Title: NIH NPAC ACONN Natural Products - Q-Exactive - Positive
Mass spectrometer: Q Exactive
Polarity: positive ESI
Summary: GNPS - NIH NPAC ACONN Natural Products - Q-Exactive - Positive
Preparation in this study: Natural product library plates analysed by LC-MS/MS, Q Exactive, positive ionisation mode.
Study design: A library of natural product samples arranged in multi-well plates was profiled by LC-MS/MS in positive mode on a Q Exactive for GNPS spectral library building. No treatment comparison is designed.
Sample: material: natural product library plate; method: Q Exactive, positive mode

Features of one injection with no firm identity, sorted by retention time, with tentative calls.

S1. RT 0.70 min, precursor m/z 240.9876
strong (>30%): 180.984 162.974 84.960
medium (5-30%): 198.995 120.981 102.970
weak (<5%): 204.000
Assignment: Reads as inorganic or metal-containing ion. A better scan would help confirm this. Estimated probability 0.78.

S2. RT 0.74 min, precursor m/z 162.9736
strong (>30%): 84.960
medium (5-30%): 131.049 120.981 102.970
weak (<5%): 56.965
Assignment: Reads as inorganic or metal-containing ion. A better scan would help confirm this. Estimated probability 0.78.

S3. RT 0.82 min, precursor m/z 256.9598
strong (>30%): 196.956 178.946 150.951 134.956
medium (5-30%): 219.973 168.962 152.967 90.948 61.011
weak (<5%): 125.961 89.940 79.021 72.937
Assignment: Reads as inorganic or metal-containing ion. Estimated probability 0.80.

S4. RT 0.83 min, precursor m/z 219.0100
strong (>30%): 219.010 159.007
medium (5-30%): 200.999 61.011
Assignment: Formula candidates: C6H8ClN4OS+ 0.76; C5H8N4O2PS+ 0.11. Top candidate: [M+H]+ of C6H7ClN4OS. Under C6H8ClN4OS+: main product ions: 200.999 C6H6ClN4S+, 159.007 C4H4ClN4O+, 61.011 C2H5S+. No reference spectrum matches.

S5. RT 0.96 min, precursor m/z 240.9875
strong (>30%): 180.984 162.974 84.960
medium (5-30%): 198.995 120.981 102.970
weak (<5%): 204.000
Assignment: Reads as inorganic or metal-containing ion. A better scan would help confirm this. Estimated probability 0.78.

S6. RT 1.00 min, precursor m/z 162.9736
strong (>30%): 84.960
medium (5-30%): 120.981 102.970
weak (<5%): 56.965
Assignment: Reads as inorganic or metal-containing ion. Estimated probability 0.80.

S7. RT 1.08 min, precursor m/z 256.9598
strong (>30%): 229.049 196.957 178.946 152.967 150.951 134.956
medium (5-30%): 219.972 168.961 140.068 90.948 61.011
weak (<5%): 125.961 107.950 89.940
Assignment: Reads as inorganic or metal-containing ion. Estimated probability 0.80.

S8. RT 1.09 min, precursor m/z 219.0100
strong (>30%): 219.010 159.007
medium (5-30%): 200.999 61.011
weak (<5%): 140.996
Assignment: Formula candidates: C6H8ClN4OS+ 0.31; C5H8N4O2PS+ 0.13. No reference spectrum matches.

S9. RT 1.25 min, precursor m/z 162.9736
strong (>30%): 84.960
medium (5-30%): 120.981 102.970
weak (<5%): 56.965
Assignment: Reads as inorganic or metal-containing ion. Estimated probability 0.80.

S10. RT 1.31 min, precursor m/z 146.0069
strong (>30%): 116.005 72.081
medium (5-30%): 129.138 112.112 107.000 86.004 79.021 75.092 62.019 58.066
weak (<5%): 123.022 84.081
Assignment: No confident formula. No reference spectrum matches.

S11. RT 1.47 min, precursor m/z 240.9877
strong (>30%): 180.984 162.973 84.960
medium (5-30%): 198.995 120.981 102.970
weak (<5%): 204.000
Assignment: Reads as inorganic or metal-containing ion. A better scan would help confirm this. Estimated probability 0.78.

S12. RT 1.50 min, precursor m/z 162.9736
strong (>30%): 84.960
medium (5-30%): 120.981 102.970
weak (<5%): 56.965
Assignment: Reads as inorganic or metal-containing ion. Estimated probability 0.80.

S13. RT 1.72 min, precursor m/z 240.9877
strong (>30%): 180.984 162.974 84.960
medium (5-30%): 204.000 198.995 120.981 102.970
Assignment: Reads as inorganic or metal-containing ion. A better scan would help confirm this. Estimated probability 0.78.

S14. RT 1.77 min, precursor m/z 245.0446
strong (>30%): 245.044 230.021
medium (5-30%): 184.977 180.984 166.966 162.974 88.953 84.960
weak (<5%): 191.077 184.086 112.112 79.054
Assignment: No confident formula. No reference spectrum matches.

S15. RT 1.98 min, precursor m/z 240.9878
strong (>30%): 180.984 [C5H3FN2NaOS+ loss of C2H4S] 162.974 84.960
medium (5-30%): 204.001 198.995 102.970
weak (<5%): 120.981
Assignment: Ion formula probably C7H7FN2NaOS2+. A better scan would help confirm this. Estimated probability 0.78.

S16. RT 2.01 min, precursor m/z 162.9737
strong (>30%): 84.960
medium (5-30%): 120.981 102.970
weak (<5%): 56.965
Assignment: Reads as inorganic or metal-containing ion. Estimated probability 0.80.

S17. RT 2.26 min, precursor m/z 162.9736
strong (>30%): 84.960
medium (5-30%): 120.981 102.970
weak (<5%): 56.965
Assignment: Reads as inorganic or metal-containing ion. Estimated probability 0.80.

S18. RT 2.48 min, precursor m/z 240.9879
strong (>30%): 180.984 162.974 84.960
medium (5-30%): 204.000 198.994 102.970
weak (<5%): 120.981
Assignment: Reads as inorganic or metal-containing ion. Estimated probability 0.80.

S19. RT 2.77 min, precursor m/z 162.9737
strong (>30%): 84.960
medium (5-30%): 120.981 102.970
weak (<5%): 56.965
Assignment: Reads as inorganic or metal-containing ion. Estimated probability 0.80.

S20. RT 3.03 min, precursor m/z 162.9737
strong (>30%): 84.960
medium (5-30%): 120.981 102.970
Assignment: Reads as inorganic or metal-containing ion. Estimated probability 0.80.

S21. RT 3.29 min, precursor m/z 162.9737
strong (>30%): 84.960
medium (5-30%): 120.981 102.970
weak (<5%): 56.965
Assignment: Reads as inorganic or metal-containing ion. Estimated probability 0.80.

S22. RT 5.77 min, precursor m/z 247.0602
strong (>30%): 247.060 [precursor] 232.037 [C12H8O5+•] 217.013
weak (<5%): 124.087
Assignment: Likely Isopimpinellin, COc1c2ccoc2c(OC)c2oc(=O)ccc12 (C13H10O5, [M+H]+). Likely class: Coumarins and derivatives. Estimated probability 0.75.
Ranked candidates for C13H10O5 [M+H]+: Isopimpinellin, COc1c2ccoc2c(OC)c2oc(=O)ccc12 75%; 3,4-dimethoxyfuro[3,2-g]chromen-7-one, COc1coc2cc3oc(=O)ccc3c(OC)c12 3%; 4,9-dimethoxyfuro[3,2-g]chromen-5-one, COc1c2occc2c(OC)c2c(=O)ccoc12 3%; something else 19%
